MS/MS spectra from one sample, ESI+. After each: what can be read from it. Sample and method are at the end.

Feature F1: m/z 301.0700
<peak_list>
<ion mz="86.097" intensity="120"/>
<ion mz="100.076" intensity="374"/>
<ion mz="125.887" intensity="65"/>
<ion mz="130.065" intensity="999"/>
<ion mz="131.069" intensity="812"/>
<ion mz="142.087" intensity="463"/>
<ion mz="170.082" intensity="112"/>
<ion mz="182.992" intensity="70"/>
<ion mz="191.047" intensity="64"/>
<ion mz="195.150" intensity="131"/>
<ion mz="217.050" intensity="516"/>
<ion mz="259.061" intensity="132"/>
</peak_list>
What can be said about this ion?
Small ions: 130.065 C9H8N+, 100.076 C5H10NO+, 86.097 C5H12N+. Formula: undetermined. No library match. tR 27.9 min.

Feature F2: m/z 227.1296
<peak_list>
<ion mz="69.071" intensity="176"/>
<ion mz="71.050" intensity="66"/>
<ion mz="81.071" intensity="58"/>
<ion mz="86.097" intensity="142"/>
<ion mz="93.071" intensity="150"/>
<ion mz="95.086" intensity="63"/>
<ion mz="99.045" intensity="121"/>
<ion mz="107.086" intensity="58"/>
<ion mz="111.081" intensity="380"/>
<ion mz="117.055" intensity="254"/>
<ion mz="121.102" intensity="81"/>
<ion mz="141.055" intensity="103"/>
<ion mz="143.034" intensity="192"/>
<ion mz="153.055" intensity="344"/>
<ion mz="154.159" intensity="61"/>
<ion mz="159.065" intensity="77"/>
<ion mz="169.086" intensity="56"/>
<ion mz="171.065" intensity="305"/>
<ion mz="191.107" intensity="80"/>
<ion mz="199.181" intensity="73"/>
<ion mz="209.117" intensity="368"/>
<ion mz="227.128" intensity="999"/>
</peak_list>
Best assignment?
Mass differences fit 2 H2O to 191.107, C4H8 to 171.065, C5H8 to 159.065, C5H8O4 to 95.086. Small ions: 121.102 C9H13+, 117.055 C5H9O3+, 111.081 C7H11O+, 107.086 C8H11+, 99.045 C5H7O2+, 95.086 C7H11+, 93.071 C7H9+, 86.097 C5H12N+, 81.071 C6H9+, 71.050 C4H7O+, 69.071 C5H9+. Formula: undetermined. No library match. tR 28.0 min.

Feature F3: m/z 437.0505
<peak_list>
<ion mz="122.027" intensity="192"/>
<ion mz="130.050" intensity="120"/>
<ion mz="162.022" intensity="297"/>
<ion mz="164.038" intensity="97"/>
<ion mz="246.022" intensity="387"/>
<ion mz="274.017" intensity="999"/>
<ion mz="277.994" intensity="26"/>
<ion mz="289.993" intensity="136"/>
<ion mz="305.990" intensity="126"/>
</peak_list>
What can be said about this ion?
Ion C18H17N2O7S2+, likely [M+H]+ of C18H16N2O7S2; structure open. Likely class: Carboxylic acids and derivatives. tR 28.0 min.
Assigned peaks: 305.990: C13H8NO4S2+ loss of C5H9NO3; 289.993: C13H8NO3S2+ loss of C5H9NO4; 274.017: C13H8NO4S+ loss of C5H9NO3S; 246.022: C12H8NO3S+ loss of C6H9NO4S; 164.038: C5H10NO3S+; 162.022: C5H8NO3S+; 130.050: C5H8NO3+; 122.027: C3H8NO2S+

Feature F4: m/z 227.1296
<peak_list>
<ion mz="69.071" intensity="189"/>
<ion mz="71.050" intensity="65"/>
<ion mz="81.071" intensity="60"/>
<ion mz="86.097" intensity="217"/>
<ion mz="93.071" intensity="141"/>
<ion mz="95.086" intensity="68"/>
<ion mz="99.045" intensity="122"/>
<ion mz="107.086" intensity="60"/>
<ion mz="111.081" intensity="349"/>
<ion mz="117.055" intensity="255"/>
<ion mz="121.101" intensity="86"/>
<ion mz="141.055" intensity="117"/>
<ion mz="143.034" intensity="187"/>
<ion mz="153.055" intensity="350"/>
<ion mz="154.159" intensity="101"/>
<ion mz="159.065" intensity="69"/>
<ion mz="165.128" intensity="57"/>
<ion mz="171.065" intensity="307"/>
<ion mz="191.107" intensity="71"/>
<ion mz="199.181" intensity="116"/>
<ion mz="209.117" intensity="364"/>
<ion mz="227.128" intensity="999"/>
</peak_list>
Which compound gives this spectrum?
Mass differences fit C4H8 to 171.065, C5H8 to 159.065, C5H8O4 to 95.086, C6H10O4 to 81.071. Small ions: 121.101 C9H13+, 117.055 C5H9O3+, 111.081 C7H11O+, 107.086 C8H11+, 99.045 C5H7O2+, 95.086 C7H11+, 93.071 C7H9+, 86.097 C5H12N+, 81.071 C6H9+, 71.050 C4H7O+, 69.071 C5H9+. Formula: undetermined. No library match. tR 28.0 min.

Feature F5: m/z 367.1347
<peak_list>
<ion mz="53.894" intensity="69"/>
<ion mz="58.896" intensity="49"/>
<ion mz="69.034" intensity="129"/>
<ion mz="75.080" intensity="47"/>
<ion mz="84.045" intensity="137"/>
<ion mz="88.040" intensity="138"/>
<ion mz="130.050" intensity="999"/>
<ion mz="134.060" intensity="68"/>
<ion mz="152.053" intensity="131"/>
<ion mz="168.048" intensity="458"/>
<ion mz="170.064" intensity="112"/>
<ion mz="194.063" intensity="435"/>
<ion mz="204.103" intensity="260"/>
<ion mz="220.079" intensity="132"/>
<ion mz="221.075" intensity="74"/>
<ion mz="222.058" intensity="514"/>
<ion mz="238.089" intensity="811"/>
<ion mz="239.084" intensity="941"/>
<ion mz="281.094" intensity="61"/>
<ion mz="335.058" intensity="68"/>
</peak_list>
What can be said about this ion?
Ion C17H23N2O5S+, likely [M+H]+ of C17H22N2O5S; structure open. tR 28.0 min.
Assigned peaks: 281.094: C16H13N2O3+ loss of CH10O2S; 239.084: C11H15N2O2S+ loss of C6H8O3; 238.089: C12H16NO2S+ loss of C5H7NO3; 221.075: C11H13N2OS+ loss of C6H10O4; 220.079: C12H14NOS+ loss of C5H9NO4; 204.103: C12H14NO2+ loss of C5H9NO3S; 194.063: C10H12NOS+ loss of C7H11NO4; 170.064: C8H12NOS+ loss of C9H11NO4; 168.048: C8H10NOS+ loss of C9H13NO4; 152.053: C8H10NS+; 134.060: C8H8NO+; 130.050: C5H8NO3+; 88.040: C3H6NO2+; 84.045: C4H6NO+; 75.080: C4H11O+; 69.034: C4H5O+

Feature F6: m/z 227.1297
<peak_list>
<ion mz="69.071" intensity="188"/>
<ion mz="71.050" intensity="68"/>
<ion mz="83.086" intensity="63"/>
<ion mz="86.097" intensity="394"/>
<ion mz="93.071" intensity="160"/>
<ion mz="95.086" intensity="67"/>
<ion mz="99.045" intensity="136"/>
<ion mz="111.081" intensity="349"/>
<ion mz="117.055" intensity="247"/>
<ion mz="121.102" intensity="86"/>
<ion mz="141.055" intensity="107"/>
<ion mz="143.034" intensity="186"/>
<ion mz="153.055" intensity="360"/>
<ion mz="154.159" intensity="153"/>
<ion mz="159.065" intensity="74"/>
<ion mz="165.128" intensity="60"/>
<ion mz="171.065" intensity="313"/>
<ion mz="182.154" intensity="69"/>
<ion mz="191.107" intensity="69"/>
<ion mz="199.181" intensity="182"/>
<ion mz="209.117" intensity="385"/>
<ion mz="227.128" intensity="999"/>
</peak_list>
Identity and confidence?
Mass differences fit 2 H2O to 191.107, C4H8 to 171.065, C5H8 to 159.065, C5H8O4 to 95.086. Small ions: 121.102 C9H13+, 117.055 C5H9O3+, 111.081 C7H11O+, 99.045 C5H7O2+, 95.086 C7H11+, 93.071 C7H9+, 83.086 C6H11+, 71.050 C4H7O+, 69.071 C5H9+. Formula: undetermined. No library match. tR 28.0 min.

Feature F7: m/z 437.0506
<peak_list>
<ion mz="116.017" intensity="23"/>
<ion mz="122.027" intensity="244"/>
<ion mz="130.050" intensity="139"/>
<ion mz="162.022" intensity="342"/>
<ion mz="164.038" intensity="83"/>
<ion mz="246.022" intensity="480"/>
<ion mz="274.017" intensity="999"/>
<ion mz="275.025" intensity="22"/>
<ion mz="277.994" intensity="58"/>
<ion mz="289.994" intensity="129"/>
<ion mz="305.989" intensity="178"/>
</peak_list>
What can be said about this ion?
Ion C18H17N2O7S2+, likely [M+H]+ of C18H16N2O7S2; structure open. tR 28.0 min.
Assigned peaks: 305.989: C13H8NO4S2+ loss of C5H9NO3; 289.994: C13H8NO3S2+ loss of C5H9NO4; 277.994: C12H8NO3S2+ loss of C6H9NO4; 274.017: C13H8NO4S+ loss of C5H9NO3S; 246.022: C12H8NO3S+ loss of C6H9NO4S; 164.038: C5H10NO3S+; 162.022: C5H8NO3S+; 130.050: C5H8NO3+; 122.027: C3H8NO2S+

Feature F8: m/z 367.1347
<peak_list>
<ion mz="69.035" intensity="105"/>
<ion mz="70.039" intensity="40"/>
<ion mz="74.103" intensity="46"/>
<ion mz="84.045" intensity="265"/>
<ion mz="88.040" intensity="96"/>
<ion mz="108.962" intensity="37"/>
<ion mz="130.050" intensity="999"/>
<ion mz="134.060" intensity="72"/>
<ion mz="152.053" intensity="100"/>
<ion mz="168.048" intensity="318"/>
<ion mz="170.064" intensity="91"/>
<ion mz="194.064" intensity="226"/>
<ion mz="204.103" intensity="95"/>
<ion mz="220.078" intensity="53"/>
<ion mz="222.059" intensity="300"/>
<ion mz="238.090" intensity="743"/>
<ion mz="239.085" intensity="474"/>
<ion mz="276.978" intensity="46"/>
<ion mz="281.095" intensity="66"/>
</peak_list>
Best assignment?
Best ion formula, uncertain: C17H23N2O5S+. tR 28.1 min.
Assigned peaks: 281.095: C13H17N2O3S+ loss of C4H6O2; 239.085: C11H15N2O2S+ loss of C6H8O3; 238.090: C12H16NO2S+ loss of C5H7NO3; 222.059: C11H12NO2S+ loss of C6H11NO3; 204.103: C12H14NO2+ loss of C5H9NO3S; 194.064: C10H12NOS+ loss of C7H11NO4; 170.064: C8H12NOS+ loss of C9H11NO4; 168.048: C8H10NOS+ loss of C9H13NO4; 152.053: C8H10NS+; 134.060: C8H8NO+; 130.050: C5H8NO3+; 88.040: C3H6NO2+; 84.045: C4H6NO+; 69.035: C4H5O+

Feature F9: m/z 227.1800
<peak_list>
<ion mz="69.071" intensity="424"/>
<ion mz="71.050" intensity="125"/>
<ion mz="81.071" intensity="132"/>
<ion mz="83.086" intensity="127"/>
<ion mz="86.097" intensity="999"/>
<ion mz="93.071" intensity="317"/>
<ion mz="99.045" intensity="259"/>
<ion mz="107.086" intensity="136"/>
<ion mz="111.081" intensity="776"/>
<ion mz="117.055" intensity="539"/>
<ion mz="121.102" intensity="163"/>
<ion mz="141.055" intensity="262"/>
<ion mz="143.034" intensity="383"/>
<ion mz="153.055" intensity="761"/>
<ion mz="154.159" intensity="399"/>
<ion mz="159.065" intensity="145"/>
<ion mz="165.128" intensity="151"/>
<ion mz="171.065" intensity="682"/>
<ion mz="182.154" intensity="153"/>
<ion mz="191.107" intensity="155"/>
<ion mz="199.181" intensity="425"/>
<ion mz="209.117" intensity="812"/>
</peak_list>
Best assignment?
Small ions: 121.102 C9H13+, 107.086 C8H11+, 93.071 C7H9+, 83.086 C6H11+, 81.071 C6H9+, 69.071 C5H9+. Formula: undetermined. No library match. tR 28.1 min.

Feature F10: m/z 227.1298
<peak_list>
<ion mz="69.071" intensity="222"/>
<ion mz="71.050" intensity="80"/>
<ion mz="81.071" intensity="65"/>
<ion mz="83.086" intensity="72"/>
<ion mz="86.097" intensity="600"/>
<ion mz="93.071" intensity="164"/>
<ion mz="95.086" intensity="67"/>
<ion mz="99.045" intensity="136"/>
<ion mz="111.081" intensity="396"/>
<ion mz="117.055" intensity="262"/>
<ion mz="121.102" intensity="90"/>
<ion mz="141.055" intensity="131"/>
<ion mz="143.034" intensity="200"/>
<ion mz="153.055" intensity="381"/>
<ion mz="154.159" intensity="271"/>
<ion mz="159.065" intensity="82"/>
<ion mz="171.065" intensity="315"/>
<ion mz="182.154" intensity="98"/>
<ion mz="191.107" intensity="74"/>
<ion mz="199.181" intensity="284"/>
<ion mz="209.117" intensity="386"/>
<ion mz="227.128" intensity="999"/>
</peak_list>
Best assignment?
Mass differences fit C4H8 to 171.065, C5H8 to 159.065, C5H8O4 to 95.086, C6H10O4 to 81.071. Small ions: 121.102 C9H13+, 117.055 C5H9O3+, 111.081 C7H11O+, 99.045 C5H7O2+, 95.086 C7H11+, 93.071 C7H9+, 86.097 C5H12N+, 83.086 C6H11+, 81.071 C6H9+, 71.050 C4H7O+, 69.071 C5H9+. Formula: undetermined. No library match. tR 28.1 min.

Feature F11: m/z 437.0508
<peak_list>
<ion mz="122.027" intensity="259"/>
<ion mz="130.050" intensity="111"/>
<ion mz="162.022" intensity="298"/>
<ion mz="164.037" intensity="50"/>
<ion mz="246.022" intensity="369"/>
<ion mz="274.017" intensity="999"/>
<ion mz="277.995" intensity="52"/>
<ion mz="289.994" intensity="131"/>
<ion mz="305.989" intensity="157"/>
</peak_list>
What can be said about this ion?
Ion C18H17N2O7S2+, likely [M+H]+ of C18H16N2O7S2; structure open. Likely class: Carboxylic acids and derivatives. tR 28.1 min.
Assigned peaks: 305.989: C13H8NO4S2+ loss of C5H9NO3; 289.994: C13H8NO3S2+ loss of C5H9NO4; 277.995: C12H8NO3S2+ loss of C6H9NO4; 274.017: C13H8NO4S+ loss of C5H9NO3S; 246.022: C12H8NO3S+ loss of C6H9NO4S; 162.022: C5H8NO3S+; 130.050: C5H8NO3+; 122.027: C3H8NO2S+

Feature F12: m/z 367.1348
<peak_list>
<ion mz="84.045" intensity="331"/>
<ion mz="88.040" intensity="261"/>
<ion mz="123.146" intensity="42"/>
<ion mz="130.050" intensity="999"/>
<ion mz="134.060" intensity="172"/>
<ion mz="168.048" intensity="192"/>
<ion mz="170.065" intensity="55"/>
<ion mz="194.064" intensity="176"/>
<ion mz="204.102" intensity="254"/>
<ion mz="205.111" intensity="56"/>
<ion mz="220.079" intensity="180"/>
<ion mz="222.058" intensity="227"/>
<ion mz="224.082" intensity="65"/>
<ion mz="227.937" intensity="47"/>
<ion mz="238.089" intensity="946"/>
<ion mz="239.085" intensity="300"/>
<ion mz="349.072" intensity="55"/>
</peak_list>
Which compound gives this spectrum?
Best ion formula, uncertain: C17H23N2O5S+. tR 28.1 min.
Assigned peaks: 239.085: C11H15N2O2S+ loss of C6H8O3; 238.089: C12H16NO2S+ loss of C5H7NO3; 222.058: C11H12NO2S+ loss of C6H11NO3; 220.079: C12H14NOS+ loss of C5H9NO4; 204.102: C12H14NO2+ loss of C5H9NO3S; 194.064: C10H12NOS+ loss of C7H11NO4; 170.065: C8H12NOS+ loss of C9H11NO4; 168.048: C8H10NOS+ loss of C9H13NO4; 134.060: C8H8NO+; 130.050: C5H8NO3+; 88.040: C3H6NO2+; 84.045: C4H6NO+

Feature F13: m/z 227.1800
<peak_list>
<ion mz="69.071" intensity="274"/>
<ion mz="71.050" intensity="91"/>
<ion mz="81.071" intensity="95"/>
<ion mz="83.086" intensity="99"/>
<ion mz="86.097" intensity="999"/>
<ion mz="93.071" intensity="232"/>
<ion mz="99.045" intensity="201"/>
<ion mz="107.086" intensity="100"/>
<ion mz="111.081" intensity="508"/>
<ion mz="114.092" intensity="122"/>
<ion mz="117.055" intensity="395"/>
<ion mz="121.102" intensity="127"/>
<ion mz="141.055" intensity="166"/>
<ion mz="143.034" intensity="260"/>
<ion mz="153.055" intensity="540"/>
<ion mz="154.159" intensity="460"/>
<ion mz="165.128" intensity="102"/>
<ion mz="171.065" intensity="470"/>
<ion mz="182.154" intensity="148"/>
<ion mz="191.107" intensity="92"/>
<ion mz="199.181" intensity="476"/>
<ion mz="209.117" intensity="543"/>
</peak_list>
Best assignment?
Small ions: 121.102 C9H13+, 107.086 C8H11+, 93.071 C7H9+, 83.086 C6H11+, 81.071 C6H9+, 69.071 C5H9+. Formula: undetermined. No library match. tR 28.1 min.

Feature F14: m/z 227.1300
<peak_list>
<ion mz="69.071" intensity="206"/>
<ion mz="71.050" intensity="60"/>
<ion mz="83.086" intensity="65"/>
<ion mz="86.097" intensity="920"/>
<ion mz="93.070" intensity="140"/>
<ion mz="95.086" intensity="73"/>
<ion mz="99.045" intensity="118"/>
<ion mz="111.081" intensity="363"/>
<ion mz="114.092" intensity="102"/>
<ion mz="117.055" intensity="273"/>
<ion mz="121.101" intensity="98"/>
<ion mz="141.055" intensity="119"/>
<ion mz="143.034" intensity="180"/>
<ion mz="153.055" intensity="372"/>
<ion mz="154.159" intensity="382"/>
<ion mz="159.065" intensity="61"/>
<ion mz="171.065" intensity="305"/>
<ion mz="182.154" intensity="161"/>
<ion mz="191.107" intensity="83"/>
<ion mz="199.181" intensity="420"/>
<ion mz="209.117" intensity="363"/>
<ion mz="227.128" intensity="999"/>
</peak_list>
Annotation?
Small ions: 121.101 C9H13+, 117.055 C5H9O3+, 111.081 C7H11O+, 99.045 C5H7O2+, 95.086 C7H11+, 93.070 C7H9+, 86.097 C5H12N+, 83.086 C6H11+, 71.050 C4H7O+, 69.071 C5H9+. Formula: undetermined. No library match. tR 28.1 min.

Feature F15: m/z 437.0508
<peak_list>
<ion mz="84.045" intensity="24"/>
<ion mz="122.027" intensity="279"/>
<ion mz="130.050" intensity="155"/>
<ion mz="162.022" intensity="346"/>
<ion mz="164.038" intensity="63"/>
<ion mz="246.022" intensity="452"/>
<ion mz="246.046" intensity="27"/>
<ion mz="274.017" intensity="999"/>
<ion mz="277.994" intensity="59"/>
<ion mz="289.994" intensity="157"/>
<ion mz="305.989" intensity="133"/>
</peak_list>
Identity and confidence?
Ion C18H17N2O7S2+, likely [M+H]+ of C18H16N2O7S2; structure open. Likely class: Carboxylic acids and derivatives. tR 28.1 min.
Assigned peaks: 305.989: C13H8NO4S2+ loss of C5H9NO3; 289.994: C13H8NO3S2+ loss of C5H9NO4; 277.994: C12H8NO3S2+ loss of C6H9NO4; 274.017: C13H8NO4S+ loss of C5H9NO3S; 246.022: C12H8NO3S+ loss of C6H9NO4S; 164.038: C5H10NO3S+; 162.022: C5H8NO3S+; 130.050: C5H8NO3+; 122.027: C3H8NO2S+

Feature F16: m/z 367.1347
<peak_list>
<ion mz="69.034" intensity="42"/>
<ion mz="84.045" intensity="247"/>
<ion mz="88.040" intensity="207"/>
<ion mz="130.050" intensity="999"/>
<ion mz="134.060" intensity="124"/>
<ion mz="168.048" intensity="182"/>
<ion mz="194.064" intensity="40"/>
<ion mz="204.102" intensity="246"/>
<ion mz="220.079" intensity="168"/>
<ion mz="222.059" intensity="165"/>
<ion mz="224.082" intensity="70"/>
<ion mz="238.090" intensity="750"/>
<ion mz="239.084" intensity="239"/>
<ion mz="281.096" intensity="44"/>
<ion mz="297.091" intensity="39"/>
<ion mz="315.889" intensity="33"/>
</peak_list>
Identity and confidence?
Best ion formula, uncertain: C17H23N2O5S+. Likely class: Carboxylic acids and derivatives. tR 28.1 min.
Assigned peaks: 281.096: C13H17N2O3S+ loss of C4H6O2; 238.090: C12H16NO2S+ loss of C5H7NO3; 222.059: C11H12NO2S+ loss of C6H11NO3; 220.079: C12H14NOS+ loss of C5H9NO4; 204.102: C12H14NO2+ loss of C5H9NO3S; 168.048: C8H10NOS+ loss of C9H13NO4; 134.060: C8H8NO+; 130.050: C5H8NO3+; 88.040: C3H6NO2+; 84.045: C4H6NO+; 69.034: C4H5O+

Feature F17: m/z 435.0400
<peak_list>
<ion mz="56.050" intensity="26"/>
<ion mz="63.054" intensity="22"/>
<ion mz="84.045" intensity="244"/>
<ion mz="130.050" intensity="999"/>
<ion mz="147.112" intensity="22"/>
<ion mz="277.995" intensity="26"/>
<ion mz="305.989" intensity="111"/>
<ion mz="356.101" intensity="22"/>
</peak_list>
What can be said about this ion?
Small ions: 130.050 C5H8NO3+, 84.045 C4H6NO+. Formula: undetermined. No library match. tR 28.1 min.

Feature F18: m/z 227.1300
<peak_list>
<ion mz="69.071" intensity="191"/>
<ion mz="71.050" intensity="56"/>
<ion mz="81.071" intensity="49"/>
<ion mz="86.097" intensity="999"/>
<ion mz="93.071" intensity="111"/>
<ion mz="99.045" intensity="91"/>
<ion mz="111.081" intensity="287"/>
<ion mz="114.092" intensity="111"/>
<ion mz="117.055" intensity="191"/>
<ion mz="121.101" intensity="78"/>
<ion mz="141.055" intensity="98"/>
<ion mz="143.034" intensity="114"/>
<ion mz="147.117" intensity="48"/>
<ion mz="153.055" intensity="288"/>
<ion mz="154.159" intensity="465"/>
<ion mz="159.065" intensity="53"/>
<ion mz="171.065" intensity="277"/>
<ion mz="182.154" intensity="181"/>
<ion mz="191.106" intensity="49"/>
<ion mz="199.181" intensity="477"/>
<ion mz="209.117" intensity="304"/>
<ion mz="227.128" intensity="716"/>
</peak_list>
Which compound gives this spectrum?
Small ions: 121.101 C9H13+, 117.055 C5H9O3+, 111.081 C7H11O+, 99.045 C5H7O2+, 93.071 C7H9+, 86.097 C5H12N+, 71.050 C4H7O+, 69.071 C5H9+. Formula: undetermined. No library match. tR 28.1 min.

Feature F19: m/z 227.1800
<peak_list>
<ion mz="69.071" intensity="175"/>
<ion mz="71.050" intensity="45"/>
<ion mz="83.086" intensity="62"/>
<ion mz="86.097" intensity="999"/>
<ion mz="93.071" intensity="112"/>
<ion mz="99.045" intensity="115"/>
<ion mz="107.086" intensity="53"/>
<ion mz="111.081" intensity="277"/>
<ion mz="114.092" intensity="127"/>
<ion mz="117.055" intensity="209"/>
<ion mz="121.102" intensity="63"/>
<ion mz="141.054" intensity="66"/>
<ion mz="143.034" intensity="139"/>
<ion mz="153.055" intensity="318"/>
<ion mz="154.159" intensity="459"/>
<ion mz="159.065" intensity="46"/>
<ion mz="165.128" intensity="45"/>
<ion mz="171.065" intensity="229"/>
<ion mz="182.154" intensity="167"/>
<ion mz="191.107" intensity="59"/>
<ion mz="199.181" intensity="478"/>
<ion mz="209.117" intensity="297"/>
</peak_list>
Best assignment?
Small ions: 121.102 C9H13+, 107.086 C8H11+, 93.071 C7H9+, 83.086 C6H11+, 69.071 C5H9+. Formula: undetermined. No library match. tR 28.1 min.

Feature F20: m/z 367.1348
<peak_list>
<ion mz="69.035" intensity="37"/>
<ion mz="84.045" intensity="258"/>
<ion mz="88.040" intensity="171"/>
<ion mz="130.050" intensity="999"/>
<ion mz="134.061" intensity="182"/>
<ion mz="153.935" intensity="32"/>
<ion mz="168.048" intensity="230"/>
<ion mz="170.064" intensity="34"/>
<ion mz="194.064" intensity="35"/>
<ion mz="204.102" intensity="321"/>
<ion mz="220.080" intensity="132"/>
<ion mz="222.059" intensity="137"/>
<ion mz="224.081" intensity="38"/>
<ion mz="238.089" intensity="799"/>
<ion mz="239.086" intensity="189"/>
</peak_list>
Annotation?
Best ion formula, uncertain: C17H23N2O5S+. Likely class: Carboxylic acids and derivatives. tR 28.1 min.
Assigned peaks: 239.086: C11H15N2O2S+ loss of C6H8O3; 238.089: C12H16NO2S+ loss of C5H7NO3; 222.059: C11H12NO2S+ loss of C6H11NO3; 220.080: C12H14NOS+ loss of C5H9NO4; 204.102: C12H14NO2+ loss of C5H9NO3S; 168.048: C8H10NOS+ loss of C9H13NO4; 134.061: C8H8NO+; 130.050: C5H8NO3+; 88.040: C3H6NO2+; 84.045: C4H6NO+

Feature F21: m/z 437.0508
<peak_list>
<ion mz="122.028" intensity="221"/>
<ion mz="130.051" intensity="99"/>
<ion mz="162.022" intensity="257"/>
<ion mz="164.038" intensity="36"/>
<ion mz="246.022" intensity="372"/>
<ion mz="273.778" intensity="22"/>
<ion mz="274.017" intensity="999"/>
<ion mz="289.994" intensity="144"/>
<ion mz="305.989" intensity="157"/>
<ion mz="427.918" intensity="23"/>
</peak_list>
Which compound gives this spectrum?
Ion C18H17N2O7S2+, likely [M+H]+ of C18H16N2O7S2; structure open. Likely class: Carboxylic acids and derivatives. tR 28.1 min.
Assigned peaks: 305.989: C13H8NO4S2+ loss of C5H9NO3; 289.994: C13H8NO3S2+ loss of C5H9NO4; 274.017: C13H8NO4S+ loss of C5H9NO3S; 246.022: C12H8NO3S+ loss of C6H9NO4S; 162.022: C5H8NO3S+; 130.051: C5H8NO3+; 122.028: C3H8NO2S+

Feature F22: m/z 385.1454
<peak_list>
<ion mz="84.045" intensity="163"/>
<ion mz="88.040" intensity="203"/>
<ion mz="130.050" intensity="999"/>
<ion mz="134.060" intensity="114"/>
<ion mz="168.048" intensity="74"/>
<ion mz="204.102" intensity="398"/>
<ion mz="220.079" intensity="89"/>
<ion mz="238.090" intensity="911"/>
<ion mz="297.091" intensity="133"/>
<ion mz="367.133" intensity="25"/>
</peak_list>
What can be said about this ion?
Ion C17H25N2O6S+, likely [M+H]+ of C17H24N2O6S; structure open. Likely class: Carboxylic acids and derivatives. tR 28.1 min.
Assigned peaks: 297.091: C13H17N2O4S+ loss of C4H8O2; 238.090: C12H16NO2S+ loss of C5H9NO4; 220.079: C12H14NOS+ loss of C5H11NO5; 204.102: C12H14NO2+ loss of C5H11NO4S; 168.048: C8H10NOS+; 134.060: C8H8NO+; 130.050: C5H8NO3+; 88.040: C3H6NO2+; 84.045: C4H6NO+

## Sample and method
Organism or sample type: Streptomyces coelicolor
MS platform: Diones UltiMate 3000
Preparation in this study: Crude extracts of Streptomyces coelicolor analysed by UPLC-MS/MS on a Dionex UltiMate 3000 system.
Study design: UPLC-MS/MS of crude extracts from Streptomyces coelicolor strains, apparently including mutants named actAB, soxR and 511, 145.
Title: Streptomyces data August 2019
